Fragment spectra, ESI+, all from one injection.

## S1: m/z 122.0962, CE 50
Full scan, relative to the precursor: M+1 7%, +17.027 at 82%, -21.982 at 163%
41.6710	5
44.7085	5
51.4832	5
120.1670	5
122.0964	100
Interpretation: Composition C8H12N+; not identified further. A better scan would help confirm this. It comes off at 129 s.

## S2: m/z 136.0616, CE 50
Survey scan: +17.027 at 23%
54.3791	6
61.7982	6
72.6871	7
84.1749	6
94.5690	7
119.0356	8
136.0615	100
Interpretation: Composition C5H6N5+; not identified further. A better scan would help confirm this. It comes off at 132 s.

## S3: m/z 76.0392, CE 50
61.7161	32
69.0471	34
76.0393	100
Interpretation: Ion formula probably C2H6NO2+. A better scan would help confirm this. It comes off at 130 s.

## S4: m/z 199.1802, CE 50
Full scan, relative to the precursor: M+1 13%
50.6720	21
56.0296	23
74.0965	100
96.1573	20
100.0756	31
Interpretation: C11H23N2O+; most likely C11H22N2O as [M+H]+. No structure assigned. It comes off at 131 s.
Ranked candidates for C11H22N2O [M+H]+: 3-cyclohexyl-1,1-diethylurea, CCN(CC)C(=O)NC1CCCCC1 42% | none of these 58%
Annotated peaks: 74.0965 C4H12N+ | 100.0756 C5H10NO+ loss of C6H13N

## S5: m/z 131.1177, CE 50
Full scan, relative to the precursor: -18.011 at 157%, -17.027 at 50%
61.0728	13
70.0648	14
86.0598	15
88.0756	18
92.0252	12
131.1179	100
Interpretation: C6H15N2O+; most likely C6H14N2O as [M+H]+. No structure assigned. It comes off at 130 s.
Ranked candidates for C6H14N2O [M+H]+: 1-Piperazineethanol, OCCN1CCNCC1 7% | [1-(3-aminopropyl)aziridin-2-yl]methanol, NCCCN1CC1CO 3% | none of these 90%
Annotated peaks: 70.0648 C4H8N+ loss of C2H7NO | 86.0598 C4H8NO+ loss of C2H7N | 88.0756 C4H10NO+ loss of C2H5N | 131.1179 precursor

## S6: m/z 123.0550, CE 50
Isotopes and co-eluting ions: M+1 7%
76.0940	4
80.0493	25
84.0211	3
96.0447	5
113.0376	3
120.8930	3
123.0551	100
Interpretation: [M+H]+ of C6H6N2O; best candidate, uncertain: Nicotinamide, NC(=O)c1cccnc1. It comes off at 128 s.
Ranked candidates for C6H6N2O [M+H]+: Nicotinamide, NC(=O)c1cccnc1 61% | Isonicotinamide, NC(=O)c1ccncc1 30% | none of these 9%
Annotated peaks: 80.0493 C5H6N+ loss of HNCO | 96.0447 C5H6NO+ loss of HCN | 123.0551 precursor

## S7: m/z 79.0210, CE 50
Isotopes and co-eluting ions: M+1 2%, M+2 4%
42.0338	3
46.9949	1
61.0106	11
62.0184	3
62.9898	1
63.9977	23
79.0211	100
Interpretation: Likely Dimethyl sulfoxide, C[S+](C)[O-] (C2H6OS, [M+H]+). It comes off at 129 s.
Ranked candidates for C2H6OS [M+H]+: Dimethyl sulfoxide, C[S+](C)[O-] 78% | none of these 22%
Annotated peaks: 61.0106 C2H5S+ loss of H2O | 79.0211 precursor

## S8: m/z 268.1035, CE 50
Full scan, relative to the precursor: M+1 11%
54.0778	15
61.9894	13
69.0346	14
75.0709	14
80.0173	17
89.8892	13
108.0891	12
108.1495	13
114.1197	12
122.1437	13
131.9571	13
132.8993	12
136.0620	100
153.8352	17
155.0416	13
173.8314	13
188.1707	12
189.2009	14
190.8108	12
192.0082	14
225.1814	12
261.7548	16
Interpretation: Ion formula probably C10H14N5O4+. Much of the strong signal is not assigned to this ion. It comes off at 128 s.

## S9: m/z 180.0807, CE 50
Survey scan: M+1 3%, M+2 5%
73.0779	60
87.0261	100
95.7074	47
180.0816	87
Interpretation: Ion formula probably C13H10N+. May be an in-source fragment. Much of the strong signal is not assigned to this ion. It comes off at 128 s.

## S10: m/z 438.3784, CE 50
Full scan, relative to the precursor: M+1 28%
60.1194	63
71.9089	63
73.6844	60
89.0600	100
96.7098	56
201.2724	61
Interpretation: Ion formula probably C23H52NO6+. A better scan would help confirm this. Much of the strong signal is not assigned to this ion. It comes off at 131 s.

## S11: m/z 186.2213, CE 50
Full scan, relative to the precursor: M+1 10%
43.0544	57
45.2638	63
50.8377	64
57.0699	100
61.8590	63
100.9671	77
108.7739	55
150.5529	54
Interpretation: Composition C12H28N+; not identified further. Much of the strong signal is not assigned to this ion. It comes off at 130 s.

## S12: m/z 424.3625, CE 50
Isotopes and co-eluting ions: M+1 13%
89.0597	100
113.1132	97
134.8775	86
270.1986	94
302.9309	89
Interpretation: Ion formula probably C22H50NO6+. A better scan would help confirm this. Much of the strong signal is not assigned to this ion. It comes off at 128 s.

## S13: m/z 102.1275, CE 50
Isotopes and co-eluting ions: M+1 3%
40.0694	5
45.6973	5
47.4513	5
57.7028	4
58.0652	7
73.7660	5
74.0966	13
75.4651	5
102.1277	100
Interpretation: C6H16N+; most likely C6H15N as [M+H]+. No structure assigned. It comes off at 131 s.

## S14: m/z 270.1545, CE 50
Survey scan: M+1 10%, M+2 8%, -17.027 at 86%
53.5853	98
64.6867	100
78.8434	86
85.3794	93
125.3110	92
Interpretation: Ion formula probably C10H24NO7+. This ion alone may not settle the call. Much of the strong signal is not assigned to this ion. It comes off at 131 s.

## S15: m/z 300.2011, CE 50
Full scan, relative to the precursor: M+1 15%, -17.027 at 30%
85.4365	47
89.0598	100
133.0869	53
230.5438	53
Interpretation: C12H26O7, seen as [M+NH4]+; assigned to Hexaethylene glycol, OCCOCCOCCOCCOCCOCCO. It comes off at 128 s.

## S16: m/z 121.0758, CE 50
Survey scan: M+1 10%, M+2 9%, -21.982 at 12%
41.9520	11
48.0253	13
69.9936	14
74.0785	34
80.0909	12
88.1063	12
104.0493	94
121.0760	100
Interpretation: [M+H]+ of C7H8N2; best candidate, uncertain: benzamidine, N=C(N)c1ccccc1. It comes off at 132 s.

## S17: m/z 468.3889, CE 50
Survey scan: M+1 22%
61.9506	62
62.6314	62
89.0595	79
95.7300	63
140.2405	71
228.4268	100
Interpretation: Ion formula probably C24H54NO7+. A better scan would help confirm this. Much of the strong signal is not assigned to this ion. It comes off at 132 s.

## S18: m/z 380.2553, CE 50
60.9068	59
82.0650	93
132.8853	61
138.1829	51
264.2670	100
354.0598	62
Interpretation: Composition C18H39NO5P+; not identified further. Much of the strong signal is not assigned to this ion. The spectrum may be mixed. It comes off at 128 s.

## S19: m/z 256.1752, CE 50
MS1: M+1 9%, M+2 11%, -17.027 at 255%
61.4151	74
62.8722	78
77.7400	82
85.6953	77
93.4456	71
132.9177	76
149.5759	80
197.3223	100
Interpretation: Composition C10H26NO6+; not identified further. This ion alone may not settle the call. Much of the strong signal is not assigned to this ion. It comes off at 130 s.

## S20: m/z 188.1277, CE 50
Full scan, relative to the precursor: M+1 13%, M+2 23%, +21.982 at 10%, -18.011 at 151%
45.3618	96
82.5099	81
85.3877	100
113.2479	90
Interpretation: Ion formula probably C9H18NO3+. A better scan would help confirm this. Much of the strong signal is not assigned to this ion. It comes off at 129 s.

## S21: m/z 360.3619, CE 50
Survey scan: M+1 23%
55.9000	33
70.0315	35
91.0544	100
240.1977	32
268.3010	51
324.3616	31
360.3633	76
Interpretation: Tentatively Cetalkonium, CCCCCCCCCCCCCCCC[N+](C)(C)Cc1ccccc1 or a related isomer (C25H46N, [M]+). It comes off at 129 s.

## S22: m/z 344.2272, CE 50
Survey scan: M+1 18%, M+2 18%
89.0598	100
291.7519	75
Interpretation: Likely heptaethylene glycol, OCCOCCOCCOCCOCCOCCOCCO (C14H30O8, [M+NH4]+). A better scan would help confirm this. It comes off at 128 s.
Ranked candidates for C14H30O8 [M+NH4]+: heptaethylene glycol, OCCOCCOCCOCCOCCOCCOCCO 71% | none of these 29%
Annotated peaks: 89.0598 C4H9O2+

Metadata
Species: Homo sapiens (uninfected)
Mass spectrometer: Thermo Orbitrap Exploris 240
Time: 8 h
Material: red blood cells
Health: uninfected
Dose: 41 µM
Sample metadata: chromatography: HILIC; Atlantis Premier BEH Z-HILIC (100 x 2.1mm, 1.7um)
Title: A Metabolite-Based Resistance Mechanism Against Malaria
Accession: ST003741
